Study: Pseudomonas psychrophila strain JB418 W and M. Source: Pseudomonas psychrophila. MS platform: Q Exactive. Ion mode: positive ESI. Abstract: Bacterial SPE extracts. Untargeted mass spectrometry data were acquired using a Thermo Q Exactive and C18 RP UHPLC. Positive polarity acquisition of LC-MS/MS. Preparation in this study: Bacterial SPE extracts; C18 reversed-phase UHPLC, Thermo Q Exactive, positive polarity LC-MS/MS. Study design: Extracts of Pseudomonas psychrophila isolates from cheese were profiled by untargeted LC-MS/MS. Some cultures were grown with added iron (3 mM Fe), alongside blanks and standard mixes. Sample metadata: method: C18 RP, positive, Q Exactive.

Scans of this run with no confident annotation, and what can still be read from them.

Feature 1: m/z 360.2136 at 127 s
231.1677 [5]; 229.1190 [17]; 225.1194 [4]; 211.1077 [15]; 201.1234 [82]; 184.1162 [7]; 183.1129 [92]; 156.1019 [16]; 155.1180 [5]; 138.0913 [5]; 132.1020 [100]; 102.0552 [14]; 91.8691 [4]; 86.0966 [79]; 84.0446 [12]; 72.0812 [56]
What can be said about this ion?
Assigned ions: 229.1190 C10H17N2O4+, 201.1234 C9H17N2O3+, 183.1129 C9H15N2O2+, 132.1020 C6H14NO2+, 86.0966 C5H12N+, 72.0812 C4H10N+. Tentatively Glu-Val-Leu, CC(C)CC(NC(=O)C(NC(=O)C(N)CCC(=O)O)C(C)C)C(=O)O or a related isomer (C16H29N3O6, [M+H]+). Class: Carboxylic acids and derivatives. Estimated probability 0.52.
Chance of each structure for C16H29N3O6 [M+H]+: 0.36 Glu-Val-Leu, CC(C)CC(NC(=O)C(NC(=O)C(N)CCC(=O)O)C(C)C)C(=O)O; 0.05 Glu-Val-Ile, CCC(C)C(NC(=O)C(NC(=O)C(N)CCC(=O)O)C(C)C)C(=O)O; 0.59 other

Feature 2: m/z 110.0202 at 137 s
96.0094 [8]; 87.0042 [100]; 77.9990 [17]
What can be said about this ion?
Likely magnesium adduct ion: MgC2H4N3O+. A better scan would help confirm this. Estimated probability 0.90.

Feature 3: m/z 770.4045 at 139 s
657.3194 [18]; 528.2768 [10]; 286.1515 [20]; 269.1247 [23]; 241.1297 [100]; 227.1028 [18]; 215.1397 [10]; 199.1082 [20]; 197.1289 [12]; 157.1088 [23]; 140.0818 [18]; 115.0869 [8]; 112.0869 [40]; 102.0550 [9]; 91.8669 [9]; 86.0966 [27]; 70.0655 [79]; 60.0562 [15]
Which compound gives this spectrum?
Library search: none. No formula scored well.

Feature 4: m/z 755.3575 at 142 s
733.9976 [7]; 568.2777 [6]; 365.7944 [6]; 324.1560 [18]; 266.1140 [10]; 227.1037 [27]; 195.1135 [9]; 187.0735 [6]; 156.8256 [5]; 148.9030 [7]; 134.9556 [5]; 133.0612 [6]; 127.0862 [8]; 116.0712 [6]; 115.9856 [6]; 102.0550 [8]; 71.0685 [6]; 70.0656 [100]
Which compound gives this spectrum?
C32H51N8O13+; most likely C32H50N8O13 as [M+H]+. No structure assigned. Class: Polypeptides. Estimated probability 0.88.

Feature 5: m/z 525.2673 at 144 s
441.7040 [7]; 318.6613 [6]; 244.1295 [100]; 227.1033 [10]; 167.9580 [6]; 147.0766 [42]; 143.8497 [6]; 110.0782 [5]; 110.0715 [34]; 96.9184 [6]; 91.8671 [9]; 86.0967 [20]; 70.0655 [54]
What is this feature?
Fragments: 244.1295 C10H18N3O4+, 147.0766 C5H11N2O3+, 70.0655 C4H8N+. C23H37N6O8+; most likely C23H36N6O8 as [M+H]+. No structure assigned. Class: Polypeptides. Estimated probability 0.89.
Chance of each structure for C23H36N6O8 [M+H]+: 0.09 CC(C)CC(NC(=O)CNC(=O)C1CCC(=O)N1)C(=O)N1CCCC1C(=O)NC(CCC(N)=O)C(=O)O (in silico); 0.04 CCC(C)C(NC(=O)CNC(=O)C1CCC(=O)N1)C(=O)N1CCCC1C(=O)NC(CCC(N)=O)C(=O)O (in silico); 0.87 other

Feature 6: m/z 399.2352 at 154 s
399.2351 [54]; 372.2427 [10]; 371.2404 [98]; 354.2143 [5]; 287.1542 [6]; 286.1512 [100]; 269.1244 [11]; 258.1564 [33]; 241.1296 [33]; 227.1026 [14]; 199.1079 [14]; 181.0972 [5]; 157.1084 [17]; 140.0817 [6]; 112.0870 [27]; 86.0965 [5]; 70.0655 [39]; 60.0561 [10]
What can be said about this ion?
Fragments: 371.2404 C16H31N6O4+, 286.1512 C11H20N5O4+, 258.1564 C10H20N5O3+, 70.0655 C4H8N+. Best ion formula, uncertain: C17H31N6O5+. Estimated probability 0.54.

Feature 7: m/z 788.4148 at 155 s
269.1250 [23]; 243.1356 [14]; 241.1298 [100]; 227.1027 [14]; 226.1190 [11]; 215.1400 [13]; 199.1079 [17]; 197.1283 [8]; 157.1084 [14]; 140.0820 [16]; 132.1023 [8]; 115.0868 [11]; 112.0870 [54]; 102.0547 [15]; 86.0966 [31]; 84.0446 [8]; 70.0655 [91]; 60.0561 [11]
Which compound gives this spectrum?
Fragments: 241.1298 C10H17N4O3+, 112.0870 C5H10N3+, 70.0655 C4H8N+. C33H58N9O13+; most likely C33H57N9O13 as [M+H]+. No structure assigned. Class: Polypeptides. Estimated probability 0.82.

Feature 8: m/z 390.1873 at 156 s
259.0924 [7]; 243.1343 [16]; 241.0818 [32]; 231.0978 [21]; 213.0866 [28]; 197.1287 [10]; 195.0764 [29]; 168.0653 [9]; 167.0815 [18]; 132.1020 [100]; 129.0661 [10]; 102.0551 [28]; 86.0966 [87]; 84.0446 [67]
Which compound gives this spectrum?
Tentatively Glu-Glu-Leu, CC(C)CC(NC(=O)C(CCC(=O)O)NC(=O)C(N)CCC(=O)O)C(=O)O or a related isomer (C16H27N3O8, [M+H]+). Class: Polypeptides. Estimated probability 0.52.
Chance of each structure for C16H27N3O8 [M+H]+: 0.34 Glu-Glu-Leu, CC(C)CC(NC(=O)C(CCC(=O)O)NC(=O)C(N)CCC(=O)O)C(=O)O; 0.10 Glu-Glu-Ile, CCC(C)C(NC(=O)C(CCC(=O)O)NC(=O)C(N)CCC(=O)O)C(=O)O; 0.56 other

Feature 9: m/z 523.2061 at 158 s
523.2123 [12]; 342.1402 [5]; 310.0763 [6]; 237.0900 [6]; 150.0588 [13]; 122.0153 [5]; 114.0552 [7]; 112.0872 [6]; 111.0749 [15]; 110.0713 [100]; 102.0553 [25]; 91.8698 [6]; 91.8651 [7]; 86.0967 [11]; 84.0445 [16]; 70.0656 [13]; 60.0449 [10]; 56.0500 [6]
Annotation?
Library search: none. No formula scored well.

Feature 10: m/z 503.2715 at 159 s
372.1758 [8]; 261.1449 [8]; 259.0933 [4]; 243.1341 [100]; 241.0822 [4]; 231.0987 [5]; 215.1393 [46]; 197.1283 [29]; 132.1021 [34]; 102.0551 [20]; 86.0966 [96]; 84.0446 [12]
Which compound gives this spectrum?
Main product ions: 243.1341 C11H19N2O4+, 215.1393 C10H19N2O3+, 197.1283 C10H17N2O2+, 132.1021 C6H14NO2+, 102.0551 C4H8NO2+, 86.0966 C5H12N+. Tentatively CC(C)CC(N)C(=O)NC(CCC(=O)O)C(=O)NC(CCC(=O)O)C(=O)NC(CC(C)C)C(=O)O or a related isomer (C22H38N4O9, [M+H]+). Class: Polypeptides. Estimated probability 0.52.
Chance of each structure for C22H38N4O9 [M+H]+: 0.34 CC(C)CC(N)C(=O)NC(CCC(=O)O)C(=O)NC(CCC(=O)O)C(=O)NC(CC(C)C)C(=O)O; 0.66 other

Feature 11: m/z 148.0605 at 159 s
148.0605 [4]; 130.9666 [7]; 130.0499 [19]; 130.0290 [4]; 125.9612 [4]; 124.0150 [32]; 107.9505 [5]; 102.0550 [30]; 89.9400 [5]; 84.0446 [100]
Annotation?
Tentatively glutamic acid, NC(CCC(=O)O)C(=O)O or a related isomer (C5H9NO4, [M+H]+). Class: Carboxylic acids and derivatives. Estimated probability 0.62.
Chance of each structure for C5H9NO4 [M+H]+: 0.38 glutamic acid, NC(CCC(=O)O)C(=O)O; 0.04 4-amino-4-formyloxybutanoic acid, NC(CCC(=O)O)OC=O; 0.58 other

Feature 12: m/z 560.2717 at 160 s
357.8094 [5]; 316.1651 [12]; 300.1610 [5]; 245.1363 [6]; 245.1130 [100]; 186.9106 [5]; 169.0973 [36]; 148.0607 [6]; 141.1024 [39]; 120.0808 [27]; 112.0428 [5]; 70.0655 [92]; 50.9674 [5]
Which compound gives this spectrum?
Fragments: 245.1130 C10H17N2O5+, 70.0655 C4H8N+. [M+H]+ of C27H37N5O8; probably CC(N)C(=O)N1CCCC1C(=O)NC(Cc1ccccc1)C(=O)N1CCCC1C(=O)NC(CCC(=O)O)C(=O)O or a near isomer. Class: Polypeptides. Estimated probability 0.76.
Chance of each structure for C27H37N5O8 [M+H]+: 0.76 CC(N)C(=O)N1CCCC1C(=O)NC(Cc1ccccc1)C(=O)N1CCCC1C(=O)NC(CCC(=O)O)C(=O)O; 0.24 other

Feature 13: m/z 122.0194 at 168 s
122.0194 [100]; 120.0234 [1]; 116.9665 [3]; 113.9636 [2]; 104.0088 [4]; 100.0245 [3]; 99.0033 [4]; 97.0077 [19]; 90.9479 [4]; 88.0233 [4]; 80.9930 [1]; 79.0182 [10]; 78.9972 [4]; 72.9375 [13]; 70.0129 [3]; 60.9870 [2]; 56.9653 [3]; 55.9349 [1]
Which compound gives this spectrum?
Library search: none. No formula scored well. Losses from the precursor: H2O to 104.0088.

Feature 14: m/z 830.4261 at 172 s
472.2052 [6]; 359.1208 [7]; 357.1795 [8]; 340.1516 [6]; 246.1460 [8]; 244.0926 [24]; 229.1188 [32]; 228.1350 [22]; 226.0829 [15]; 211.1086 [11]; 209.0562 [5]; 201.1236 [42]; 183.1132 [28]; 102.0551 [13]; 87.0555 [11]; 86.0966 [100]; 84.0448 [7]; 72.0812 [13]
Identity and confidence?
C35H60N9O14+; most likely C35H59N9O14 as [M+H]+. No structure assigned. Estimated probability 0.81.

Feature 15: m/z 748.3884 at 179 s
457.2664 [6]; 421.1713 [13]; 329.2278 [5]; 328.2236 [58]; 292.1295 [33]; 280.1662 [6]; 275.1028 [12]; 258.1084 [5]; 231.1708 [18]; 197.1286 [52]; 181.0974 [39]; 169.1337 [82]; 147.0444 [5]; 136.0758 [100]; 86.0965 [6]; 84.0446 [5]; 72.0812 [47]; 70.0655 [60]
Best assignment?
Peaks explained: 169.1337 C9H17N2O+, 136.0758 C8H10NO+. Tentatively CC(C)CC(NC(=O)C(NC(=O)C1CCCN1C(=O)C(CCC(=O)O)NC(=O)C(CCC(N)=O)NC(=O)C(N)Cc1ccc(O)cc1)C(C)C)C(=O)O or a related isomer (C35H53N7O11, [M+H]+). Class: Carboxylic acids and derivatives. Estimated probability 0.54.
Chance of each structure for C35H53N7O11 [M+H]+: 0.54 CC(C)CC(NC(=O)C(NC(=O)C1CCCN1C(=O)C(CCC(=O)O)NC(=O)C(CCC(N)=O)NC(=O)C(N)Cc1ccc(O)cc1)C(C)C)C(=O)O; 0.46 other

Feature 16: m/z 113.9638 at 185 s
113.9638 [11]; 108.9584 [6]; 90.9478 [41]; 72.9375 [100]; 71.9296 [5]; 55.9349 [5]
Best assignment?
Likely inorganic or metal-containing ion. Estimated probability 0.80.

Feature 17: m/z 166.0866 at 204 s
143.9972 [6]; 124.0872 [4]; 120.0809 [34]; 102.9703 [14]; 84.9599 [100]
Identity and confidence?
Ion formula C9H12NO2+; adduct and structure open. Some main peaks are unassigned, so the spectrum may be mixed.

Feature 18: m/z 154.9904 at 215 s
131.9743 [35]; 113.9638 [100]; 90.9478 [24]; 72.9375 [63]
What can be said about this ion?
Likely inorganic or metal-containing ion. Estimated probability 0.80.

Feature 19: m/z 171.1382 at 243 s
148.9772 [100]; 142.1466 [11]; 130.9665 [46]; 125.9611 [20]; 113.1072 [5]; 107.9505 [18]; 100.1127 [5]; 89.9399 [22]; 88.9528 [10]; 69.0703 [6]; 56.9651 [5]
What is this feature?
Ion formula C10H19O2+; adduct and structure open. A better scan would help confirm this. Some main peaks are unassigned, so the spectrum may be mixed.

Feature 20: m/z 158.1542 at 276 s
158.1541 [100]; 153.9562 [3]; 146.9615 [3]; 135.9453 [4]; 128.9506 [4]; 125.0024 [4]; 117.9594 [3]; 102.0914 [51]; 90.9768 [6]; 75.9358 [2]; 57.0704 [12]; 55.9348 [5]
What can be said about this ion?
Ion formula C9H20NO+; adduct and structure open. A better scan would help confirm this. Estimated probability 0.94.

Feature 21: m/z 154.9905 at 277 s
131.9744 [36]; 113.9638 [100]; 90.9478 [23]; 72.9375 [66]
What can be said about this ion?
Likely inorganic or metal-containing ion. Estimated probability 0.80.

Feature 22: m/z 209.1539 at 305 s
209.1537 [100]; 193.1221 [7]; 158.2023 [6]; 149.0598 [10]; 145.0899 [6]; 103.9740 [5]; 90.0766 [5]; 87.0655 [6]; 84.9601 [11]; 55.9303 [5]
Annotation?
C13H21O2+; most likely C13H20O2 as [M+H]+. No structure assigned.

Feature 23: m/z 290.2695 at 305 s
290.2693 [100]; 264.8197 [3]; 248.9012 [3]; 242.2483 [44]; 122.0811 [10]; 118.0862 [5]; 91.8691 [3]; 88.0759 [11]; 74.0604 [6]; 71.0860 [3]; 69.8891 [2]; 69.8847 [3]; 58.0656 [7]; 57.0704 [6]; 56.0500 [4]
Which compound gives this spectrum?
C16H36NO3+; most likely C16H35NO3 as [M+H]+. No structure assigned. Class: Organonitrogen compounds. Estimated probability 0.88.
Chance of each structure for C16H35NO3 [M+H]+: 0.49 N,N-bis(2-hydroxyethyl)dodecan-1-amine oxide, CCCCCCCCCCCC[N+]([O-])(CCO)CCO; 0.51 other

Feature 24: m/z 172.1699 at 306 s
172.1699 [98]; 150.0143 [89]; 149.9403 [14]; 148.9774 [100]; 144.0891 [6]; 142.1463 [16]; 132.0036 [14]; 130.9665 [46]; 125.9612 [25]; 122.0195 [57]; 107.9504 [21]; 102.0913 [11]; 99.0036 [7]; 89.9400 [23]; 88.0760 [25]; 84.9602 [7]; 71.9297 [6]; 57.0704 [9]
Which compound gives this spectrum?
Assigned ions: 102.0913 C5H12NO+, 88.0760 C4H10NO+. C10H22NO+; most likely C10H21NO as [M+H]+. No structure assigned. Some main peaks are unassigned, so the spectrum may be mixed.

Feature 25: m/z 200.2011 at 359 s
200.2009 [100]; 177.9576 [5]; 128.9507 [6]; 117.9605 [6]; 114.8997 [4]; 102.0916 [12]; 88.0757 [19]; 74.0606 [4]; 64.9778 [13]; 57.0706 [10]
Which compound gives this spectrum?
Assigned ions: 102.0916 C5H12NO+, 88.0757 C4H10NO+, 74.0606 C3H8NO+, 57.0706 C4H9+. [M+H]+ of C12H25NO; probably Dodecanamide, CCCCCCCCCCCC(N)=O or a near isomer. Estimated probability 0.77.
Chance of each structure for C12H25NO [M+H]+: 0.77 Dodecanamide, CCCCCCCCCCCC(N)=O; 0.23 other
